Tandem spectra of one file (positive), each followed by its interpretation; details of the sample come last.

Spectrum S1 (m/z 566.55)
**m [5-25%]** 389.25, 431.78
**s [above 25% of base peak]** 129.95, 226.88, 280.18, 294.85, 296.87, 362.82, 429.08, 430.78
Reads as inorganic or metal-containing ion. tR 608 s.

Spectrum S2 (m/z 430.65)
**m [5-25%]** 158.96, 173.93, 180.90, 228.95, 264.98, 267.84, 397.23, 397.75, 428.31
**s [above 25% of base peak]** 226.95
Reads as inorganic or metal-containing ion. tR 607 s.

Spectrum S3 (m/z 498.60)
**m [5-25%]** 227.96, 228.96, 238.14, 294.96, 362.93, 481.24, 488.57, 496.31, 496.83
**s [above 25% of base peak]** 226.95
Reads as inorganic or metal-containing ion. tR 568 s.

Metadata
Source: Homo sapiens
Acquired on: maXis
Clinical group: healthy
Extract: ethanol-water (1:1)
Material: skin swab
Method: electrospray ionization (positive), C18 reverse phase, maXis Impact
Data set: 3D molecular analysis of skin surface -man -Woman. MS/MS Data
